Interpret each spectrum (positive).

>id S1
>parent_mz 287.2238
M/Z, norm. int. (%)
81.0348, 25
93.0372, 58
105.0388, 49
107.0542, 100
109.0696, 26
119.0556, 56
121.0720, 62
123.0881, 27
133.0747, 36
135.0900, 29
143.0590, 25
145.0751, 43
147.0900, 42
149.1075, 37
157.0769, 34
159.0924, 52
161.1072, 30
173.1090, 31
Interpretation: By mass alone: 161.1072 C10H13N2+, 149.1075 C9H13N2+. It comes off at 3 s.

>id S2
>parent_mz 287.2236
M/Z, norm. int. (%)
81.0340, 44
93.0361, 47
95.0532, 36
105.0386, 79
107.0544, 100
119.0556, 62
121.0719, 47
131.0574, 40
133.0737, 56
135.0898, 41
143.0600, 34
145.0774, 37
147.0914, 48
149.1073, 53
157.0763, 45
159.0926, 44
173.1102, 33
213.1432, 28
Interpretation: By mass alone: 157.0763 C10H9N2+, 149.1073 C9H13N2+, 147.0914 C9H11N2+, 143.0600 C9H7N2+, 81.0340 C5H5O+. It comes off at 62 s.

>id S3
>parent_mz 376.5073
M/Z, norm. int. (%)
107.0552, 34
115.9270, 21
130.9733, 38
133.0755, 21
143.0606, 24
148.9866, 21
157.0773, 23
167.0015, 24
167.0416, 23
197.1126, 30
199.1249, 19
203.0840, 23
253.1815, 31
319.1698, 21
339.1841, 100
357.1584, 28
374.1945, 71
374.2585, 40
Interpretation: By mass alone: 143.0606 C9H7N2+, 133.0755 C8H9N2+. It comes off at 73 s.

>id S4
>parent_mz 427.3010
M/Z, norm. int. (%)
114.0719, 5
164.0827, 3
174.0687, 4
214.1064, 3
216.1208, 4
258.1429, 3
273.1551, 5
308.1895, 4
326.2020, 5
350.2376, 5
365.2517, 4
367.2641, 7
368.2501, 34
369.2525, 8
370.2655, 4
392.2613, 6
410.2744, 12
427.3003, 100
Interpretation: Neutral losses: NH3 to 410.2744. It comes off at 203 s.

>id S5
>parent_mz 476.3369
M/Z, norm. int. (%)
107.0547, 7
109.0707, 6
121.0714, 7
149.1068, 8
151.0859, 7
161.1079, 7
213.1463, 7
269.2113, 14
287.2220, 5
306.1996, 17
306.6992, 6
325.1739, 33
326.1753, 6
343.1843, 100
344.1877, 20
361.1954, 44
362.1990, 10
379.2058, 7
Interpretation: By mass alone: 161.1079 C10H13N2+, 149.1068 C9H13N2+. It comes off at 319 s.

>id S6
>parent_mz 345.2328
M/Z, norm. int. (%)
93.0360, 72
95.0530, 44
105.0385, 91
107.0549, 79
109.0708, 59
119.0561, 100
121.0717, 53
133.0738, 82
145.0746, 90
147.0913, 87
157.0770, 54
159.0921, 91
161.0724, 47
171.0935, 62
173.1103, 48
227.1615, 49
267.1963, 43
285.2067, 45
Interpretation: By mass alone: 159.0921 C10H11N2+, 147.0913 C9H11N2+. Commonly read as 159.0921 (tryptophan immonium), though other structures fit. It comes off at 345 s.

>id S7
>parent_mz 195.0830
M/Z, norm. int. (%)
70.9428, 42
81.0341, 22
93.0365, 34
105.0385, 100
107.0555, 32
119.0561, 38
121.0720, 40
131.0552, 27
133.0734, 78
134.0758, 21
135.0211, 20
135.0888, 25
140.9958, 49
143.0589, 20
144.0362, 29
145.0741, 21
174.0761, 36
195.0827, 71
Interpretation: By mass alone: 81.0341 C5H5O+. It comes off at 375 s.

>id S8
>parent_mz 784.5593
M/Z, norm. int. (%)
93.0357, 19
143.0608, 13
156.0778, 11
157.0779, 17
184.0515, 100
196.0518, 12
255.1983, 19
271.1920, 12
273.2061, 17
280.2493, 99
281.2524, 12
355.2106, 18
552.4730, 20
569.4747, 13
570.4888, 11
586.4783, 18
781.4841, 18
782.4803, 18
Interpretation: By mass alone: 143.0608 C9H7N2+. It comes off at 497 s.

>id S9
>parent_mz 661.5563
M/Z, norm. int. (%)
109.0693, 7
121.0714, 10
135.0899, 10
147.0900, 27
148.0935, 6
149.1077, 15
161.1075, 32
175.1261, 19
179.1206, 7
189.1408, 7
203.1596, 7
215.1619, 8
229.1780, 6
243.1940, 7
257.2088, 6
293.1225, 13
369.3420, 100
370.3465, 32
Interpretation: By mass alone: 161.1075 C10H13N2+, 149.1077 C9H13N2+. It comes off at 683 s.

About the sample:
Source: Sarcophyton glaucum
Instrument: maXis
Latitude and longitude as deposited: 7.31 N, 134.23 E
Extract: dichloromethane-methanol (1:1)
Material: soft coral tissue, dried
Genotype: clade D
Method: C18 reverse phase, ESI positive, maXis
Project: Sarcophyton coral samples from Palau
Keywords: coral
